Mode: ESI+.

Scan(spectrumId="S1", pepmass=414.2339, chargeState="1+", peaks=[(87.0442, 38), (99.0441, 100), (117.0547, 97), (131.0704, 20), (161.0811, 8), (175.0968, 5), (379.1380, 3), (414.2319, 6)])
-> [M+NH4]+ of C17H32O10; a weak lead is COC(=O)CCOCCOCCOCCOCCOCCOCC(=O)OC or something close to it. Elutes at 5.4 min.
Candidates for C17H32O10 [M+NH4]+, with the chance of each: 0.22 COC(=O)CCOCCOCCOCCOCCOCCOCCC(=O)O; 0.10 COC(=O)CCOCCOCCOCCOCCOCCOCC(=O)OC; 0.68 not listed
Annotated peaks: 87.0442 C4H7O2+; 99.0441 C5H7O2+; 117.0547 C5H9O3+; 131.0704 C6H11O3+; 161.0811 C7H13O4+; 175.0968 C8H15O4+; 414.2319 C17H36NO10+ precursor

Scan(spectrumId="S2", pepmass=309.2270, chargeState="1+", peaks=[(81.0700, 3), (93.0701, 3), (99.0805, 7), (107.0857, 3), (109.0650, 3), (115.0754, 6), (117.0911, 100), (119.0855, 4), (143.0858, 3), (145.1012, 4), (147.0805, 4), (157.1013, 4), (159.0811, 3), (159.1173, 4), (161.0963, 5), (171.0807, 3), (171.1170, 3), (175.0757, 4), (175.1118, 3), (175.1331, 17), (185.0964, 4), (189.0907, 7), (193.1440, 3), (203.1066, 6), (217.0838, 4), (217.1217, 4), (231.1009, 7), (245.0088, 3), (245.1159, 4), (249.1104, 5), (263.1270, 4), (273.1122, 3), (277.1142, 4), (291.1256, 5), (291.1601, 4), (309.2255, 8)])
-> Likely formula C15H32O6 ([M+H]+, ion C15H33O6+). This scan alone may not settle the call. Elutes at 5.5 min.
Annotated peaks: 99.0805 C6H11O+; 115.0754 C6H11O2+; 117.0911 C6H13O2+; 157.1013 C12H13+; 159.1173 C12H15+; 161.0963 C11H13O+; 175.1331 C9H19O3+; 309.2255 C15H33O6+ precursor

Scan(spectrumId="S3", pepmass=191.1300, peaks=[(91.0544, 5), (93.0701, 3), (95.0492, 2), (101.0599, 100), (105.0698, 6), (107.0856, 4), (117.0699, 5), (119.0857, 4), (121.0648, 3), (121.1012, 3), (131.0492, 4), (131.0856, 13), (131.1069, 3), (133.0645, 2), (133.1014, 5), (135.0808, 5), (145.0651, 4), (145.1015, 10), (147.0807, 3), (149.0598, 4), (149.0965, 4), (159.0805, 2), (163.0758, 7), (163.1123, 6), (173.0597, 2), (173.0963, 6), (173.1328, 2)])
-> Low-mass fragments fit 163.1123 C11H15O+, 145.1015 C11H13+, 131.0856 C10H11+, 117.0699 C9H9+. Elutes at 5.5 min.

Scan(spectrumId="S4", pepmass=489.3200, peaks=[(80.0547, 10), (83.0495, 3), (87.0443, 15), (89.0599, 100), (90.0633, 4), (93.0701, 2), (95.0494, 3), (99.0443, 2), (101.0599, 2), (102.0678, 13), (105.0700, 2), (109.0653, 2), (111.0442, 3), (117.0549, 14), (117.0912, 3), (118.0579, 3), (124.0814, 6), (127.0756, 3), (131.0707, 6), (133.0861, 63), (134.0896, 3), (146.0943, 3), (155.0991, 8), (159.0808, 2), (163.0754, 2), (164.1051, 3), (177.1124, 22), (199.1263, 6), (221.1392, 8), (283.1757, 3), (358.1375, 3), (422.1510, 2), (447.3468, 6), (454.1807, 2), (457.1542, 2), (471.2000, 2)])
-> Low-mass fragments fit 133.0861 C6H13O3+, 131.0707 C6H11O3+, 117.0549 C5H9O3+, 89.0599 C4H9O2+, 87.0443 C4H7O2+. Tentative formulas, best first: C29H45O6+ 0.19. Elutes at 5.5 min.

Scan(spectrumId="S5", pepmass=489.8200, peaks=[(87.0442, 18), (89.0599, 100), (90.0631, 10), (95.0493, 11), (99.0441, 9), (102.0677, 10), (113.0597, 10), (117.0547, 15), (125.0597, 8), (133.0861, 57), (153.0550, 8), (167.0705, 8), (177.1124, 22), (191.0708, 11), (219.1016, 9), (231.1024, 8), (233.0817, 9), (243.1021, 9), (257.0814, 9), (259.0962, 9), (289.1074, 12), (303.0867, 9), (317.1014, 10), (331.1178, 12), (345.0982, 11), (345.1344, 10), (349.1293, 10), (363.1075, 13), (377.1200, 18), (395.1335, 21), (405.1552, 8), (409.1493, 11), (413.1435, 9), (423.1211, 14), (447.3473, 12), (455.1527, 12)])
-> Low-mass fragments fit 153.0550 C8H9O3+, 133.0861 C6H13O3+, 125.0597 C7H9O2+, 117.0547 C5H9O3+, 113.0597 C6H9O2+, 99.0441 C5H7O2+, 95.0493 C6H7O+, 89.0599 C4H9O2+, 87.0442 C4H7O2+. Elutes at 5.5 min.

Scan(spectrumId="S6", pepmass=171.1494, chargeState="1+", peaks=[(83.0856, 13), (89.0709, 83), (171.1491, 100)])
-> Likely formula C9H18N2O ([M+H]+, ion C9H19N2O+). Elutes at 5.5 min.
Candidates for C9H18N2O [M+H]+, with the chance of each: 0.08 2-amino-N-cyclohexylpropanamide, CC(N)C(=O)NC1CCCCC1; 0.04 2-(methylamino)-N-(1-methylcyclopentyl)acetamide, CNCC(=O)NC1(C)CCCC1; 0.04 1-Cyclohexyl-3-ethylurea, CCNC(=O)NC1CCCCC1; 0.84 not listed
Annotated peaks: 83.0856 C6H11+ (C3H8N2O lost); 89.0709 C3H9N2O+ (C6H10 lost); 171.1491 C9H19N2O+ precursor

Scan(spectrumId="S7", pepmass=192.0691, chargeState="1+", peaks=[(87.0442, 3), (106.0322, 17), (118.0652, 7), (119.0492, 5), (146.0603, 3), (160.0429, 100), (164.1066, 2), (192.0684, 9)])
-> Likely formula C7H13NO3S ([M+H]+, ion C7H14NO3S+). Elutes at 5.5 min.
Annotated peaks: 106.0322 C3H8NOS+ (C4H6O2 lost); 160.0429 C6H10NO2S+ (CH4O lost); 192.0684 C7H14NO3S+ precursor

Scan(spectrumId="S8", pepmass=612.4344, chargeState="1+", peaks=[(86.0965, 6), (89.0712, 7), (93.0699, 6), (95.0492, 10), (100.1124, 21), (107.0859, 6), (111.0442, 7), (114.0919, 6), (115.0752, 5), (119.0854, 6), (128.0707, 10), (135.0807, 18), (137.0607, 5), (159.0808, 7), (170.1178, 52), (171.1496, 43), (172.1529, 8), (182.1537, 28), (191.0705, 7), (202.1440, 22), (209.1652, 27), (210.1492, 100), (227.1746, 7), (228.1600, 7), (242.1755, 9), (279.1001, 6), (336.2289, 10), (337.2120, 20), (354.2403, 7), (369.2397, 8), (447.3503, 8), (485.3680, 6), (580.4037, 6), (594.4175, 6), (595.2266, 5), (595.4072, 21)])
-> Likely formula C31H57N5O7 ([M+H]+, ion C31H58N5O7+). This scan alone may not settle the call. Elutes at 5.5 min.
Annotated peaks: 86.0965 C5H12N+; 89.0712 C3H9N2O+; 93.0699 C7H9+; 95.0492 C6H7O+; 100.1124 C6H14N+; 107.0859 C8H11+; 111.0442 C6H7O2+; 114.0919 C6H12NO+; 115.0752 C6H11O2+; 119.0854 C9H11+; 128.0707 C6H10NO2+; 135.0807 C9H11O+; 137.0607 C8H9O2+; 159.0808 C11H11O+; 170.1178 C9H16NO2+; 171.1496 C9H19N2O+; 182.1537 C11H20NO+; 191.0705 C11H11O3+; 202.1440 C10H20NO3+; 209.1652 C12H21N2O+; 210.1492 C12H20NO2+; 228.1600 C12H22NO3+; 242.1755 C13H24NO3+; 336.2289 C18H30N3O3+; 337.2120 C18H29N2O4+; 369.2397 C19H33N2O5+; 447.3503 C29H43N4+; 595.4072 C31H55N4O7+ (NH3 lost)

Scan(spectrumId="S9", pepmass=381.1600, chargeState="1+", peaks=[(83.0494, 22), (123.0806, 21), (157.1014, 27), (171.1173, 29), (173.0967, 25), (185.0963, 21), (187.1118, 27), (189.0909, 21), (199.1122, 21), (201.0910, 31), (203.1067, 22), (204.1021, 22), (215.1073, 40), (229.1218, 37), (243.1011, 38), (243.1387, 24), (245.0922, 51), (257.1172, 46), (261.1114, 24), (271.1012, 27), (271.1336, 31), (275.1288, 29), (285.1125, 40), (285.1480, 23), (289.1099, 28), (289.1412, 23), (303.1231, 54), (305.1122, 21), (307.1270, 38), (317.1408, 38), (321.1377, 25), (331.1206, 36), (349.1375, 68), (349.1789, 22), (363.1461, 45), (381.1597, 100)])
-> Likely calcium adduct ion: CaC15H32NO5Cl+. Elutes at 5.5 min.

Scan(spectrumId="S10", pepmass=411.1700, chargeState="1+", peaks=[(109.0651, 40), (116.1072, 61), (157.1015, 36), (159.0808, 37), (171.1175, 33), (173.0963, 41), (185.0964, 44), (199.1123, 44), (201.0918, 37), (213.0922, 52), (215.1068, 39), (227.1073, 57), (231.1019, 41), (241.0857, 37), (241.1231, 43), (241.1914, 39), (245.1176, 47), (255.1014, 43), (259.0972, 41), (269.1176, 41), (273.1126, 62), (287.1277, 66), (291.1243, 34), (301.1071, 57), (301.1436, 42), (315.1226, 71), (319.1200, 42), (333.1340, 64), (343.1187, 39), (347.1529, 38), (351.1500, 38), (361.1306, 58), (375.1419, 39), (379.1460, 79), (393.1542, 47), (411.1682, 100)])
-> Likely calcium adduct ion: CaC16H34NO6Cl+. Elutes at 5.5 min.

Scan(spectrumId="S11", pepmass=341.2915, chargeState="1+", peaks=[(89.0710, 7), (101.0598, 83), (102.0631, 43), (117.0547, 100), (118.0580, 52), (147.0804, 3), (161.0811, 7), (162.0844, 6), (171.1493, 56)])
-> Tentative composition C18H37N4O2+. This scan alone may not settle the call. Elutes at 5.6 min.

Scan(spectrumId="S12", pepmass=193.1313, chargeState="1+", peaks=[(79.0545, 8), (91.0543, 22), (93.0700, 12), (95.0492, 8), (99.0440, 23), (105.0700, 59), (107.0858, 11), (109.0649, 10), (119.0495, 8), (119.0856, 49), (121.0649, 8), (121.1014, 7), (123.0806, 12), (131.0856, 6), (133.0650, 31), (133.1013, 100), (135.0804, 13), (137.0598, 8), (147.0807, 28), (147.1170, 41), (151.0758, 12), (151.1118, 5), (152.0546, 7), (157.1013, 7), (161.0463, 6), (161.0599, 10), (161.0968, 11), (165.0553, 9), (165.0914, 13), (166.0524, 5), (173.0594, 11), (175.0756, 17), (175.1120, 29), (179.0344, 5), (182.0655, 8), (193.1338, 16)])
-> The ion is C9H18N2NaO+. This ion alone may not settle the call. Much of the strong signal is not assigned to this ion. Elutes at 5.6 min.

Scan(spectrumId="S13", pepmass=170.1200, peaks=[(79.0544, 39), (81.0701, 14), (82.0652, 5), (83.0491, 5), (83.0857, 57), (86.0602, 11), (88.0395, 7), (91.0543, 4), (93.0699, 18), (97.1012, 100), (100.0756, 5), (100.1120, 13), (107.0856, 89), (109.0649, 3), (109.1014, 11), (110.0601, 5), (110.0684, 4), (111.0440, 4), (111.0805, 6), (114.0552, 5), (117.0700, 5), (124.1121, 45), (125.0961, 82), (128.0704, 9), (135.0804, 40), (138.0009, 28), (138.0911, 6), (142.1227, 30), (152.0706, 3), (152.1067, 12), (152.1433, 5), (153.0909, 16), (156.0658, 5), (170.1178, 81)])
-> Likely formula C9H15NO2 ([M+H]+, ion C9H16NO2+). Elutes at 5.6 min.
Annotated peaks: 79.0544 C6H7+ (C3H9NO2 lost); 81.0701 C6H9+ (C3H7NO2 lost); 82.0652 C5H8N+ (C4H8O2 lost); 83.0491 C5H7O+ (C4H9NO lost); 83.0857 C6H11+ (C3H5NO2 lost); 86.0602 C4H8NO+ (C5H8O lost); 88.0395 C3H6NO2+ (C6H10 lost); 91.0543 C7H7+ (C2H9NO2 lost); 93.0699 C7H9+ (C2H7NO2 lost); 97.1012 C7H13+ (C2H3NO2 lost); 100.0756 C5H10NO+ (C4H6O lost); 100.1120 C6H14N+ (C3H2O2 lost); 107.0856 C8H11+ (CH5NO2 lost); 109.1014 C8H13+ (CH3NO2 lost); 110.0601 C6H8NO+ (C3H8O lost); 111.0805 C7H11O+ (C2H5NO lost); 114.0552 C5H8NO2+ (C4H8 lost); 117.0700 C9H9+ (2 H2O + NH3 lost); 124.1121 C8H14N+ (CH2O2 lost); 125.0961 C8H13O+ (CH3NO lost); 128.0704 C6H10NO2+ (C3H6 lost); 135.0804 C9H11O+ (H2O + NH3 lost); 138.0911 C8H12NO+ (CH4O lost); 142.1227 C8H16NO+ (CO lost); 152.1067 C9H14NO+ (H2O lost); 153.0909 C9H13O2+ (NH3 lost); 170.1178 C9H16NO2+ precursor

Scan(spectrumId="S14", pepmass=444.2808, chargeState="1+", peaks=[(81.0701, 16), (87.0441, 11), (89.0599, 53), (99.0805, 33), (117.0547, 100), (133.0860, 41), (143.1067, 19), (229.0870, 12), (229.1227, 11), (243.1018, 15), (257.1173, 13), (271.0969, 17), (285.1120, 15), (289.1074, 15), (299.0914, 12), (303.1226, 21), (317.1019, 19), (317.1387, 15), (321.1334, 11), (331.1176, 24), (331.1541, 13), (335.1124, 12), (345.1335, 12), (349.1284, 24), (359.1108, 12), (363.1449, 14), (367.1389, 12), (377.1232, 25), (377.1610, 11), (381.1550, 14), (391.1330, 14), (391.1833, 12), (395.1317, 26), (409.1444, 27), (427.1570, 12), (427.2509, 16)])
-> Likely formula C19H38O10 ([M+NH4]+, ion C19H42NO10+). Much of the strong signal is not assigned to this ion. Elutes at 5.6 min.

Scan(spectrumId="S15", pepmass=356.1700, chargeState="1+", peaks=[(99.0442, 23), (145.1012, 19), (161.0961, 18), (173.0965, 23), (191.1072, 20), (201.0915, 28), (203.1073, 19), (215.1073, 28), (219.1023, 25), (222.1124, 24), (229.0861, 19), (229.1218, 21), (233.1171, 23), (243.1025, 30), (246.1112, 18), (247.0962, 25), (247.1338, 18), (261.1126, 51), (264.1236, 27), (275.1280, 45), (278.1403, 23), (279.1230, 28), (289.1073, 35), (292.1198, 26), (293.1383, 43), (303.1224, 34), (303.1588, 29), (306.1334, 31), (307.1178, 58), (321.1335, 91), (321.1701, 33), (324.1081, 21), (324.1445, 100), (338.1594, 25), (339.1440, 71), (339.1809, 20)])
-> Mass differences fit NH3 to 339.1440, H2O to 338.1594, CH4O to 324.1445, H2O + NH3 to 321.1335. Tentative formulas, best first: C17H26NO7+ 0.83. Under C17H26NO7+: fragments: 339.1440 C17H23O7+, 338.1594 C17H24NO6+, 324.1445 C16H22NO6+, 321.1335 C17H21O6+, 307.1178 C16H19O6+, 306.1334 C16H20NO5+, 303.1224 C17H19O5+, 293.1383 C16H21O5+, 289.1073 C16H17O5+, 279.1230 C15H19O5+, 275.1280 C16H19O4+, 264.1236 C14H18NO4+, 261.1126 C15H17O4+, 247.1338 C15H19O3+, 247.0962 C14H15O4+, 243.1025 C15H15O3+, 233.1171 C14H17O3+, 229.1218 C15H17O2+, 229.0861 C14H13O3+, 222.1124 C12H16NO3+, 219.1023 C13H15O3+, 215.1073 C14H15O2+, 203.1073 C13H15O2+, 191.1072 C12H15O2+, 173.0965 C12H13O+, 161.0961 C11H13O+, 145.1012 C11H13+, 99.0442 C5H7O2+. Elutes at 5.6 min.

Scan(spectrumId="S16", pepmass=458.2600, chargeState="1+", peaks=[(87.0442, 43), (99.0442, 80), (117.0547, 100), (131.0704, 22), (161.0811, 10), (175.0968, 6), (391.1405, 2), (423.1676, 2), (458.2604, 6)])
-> [M+NH4]+ of C19H36O11; a weak lead is COC(=O)CCOCCOCCOCCOCCOCCOCCOCC(=O)OC or something close to it. Elutes at 5.6 min.
Candidates for C19H36O11 [M+NH4]+, with the chance of each: 0.22 COC(=O)CCOCCOCCOCCOCCOCCOCCOCCC(=O)O; 0.14 COC(=O)CCOCCOCCOCCOCCOCCOCCOCC(=O)OC; 0.64 not listed
Annotated peaks: 87.0442 C4H7O2+; 99.0442 C5H7O2+; 117.0547 C5H9O3+; 131.0704 C6H11O3+; 161.0811 C7H13O4+; 175.0968 C8H15O4+; 458.2604 C19H40NO11+ precursor

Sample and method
Source given for the study: environmental samples
Mass spectrometer: Q Exactive
Sample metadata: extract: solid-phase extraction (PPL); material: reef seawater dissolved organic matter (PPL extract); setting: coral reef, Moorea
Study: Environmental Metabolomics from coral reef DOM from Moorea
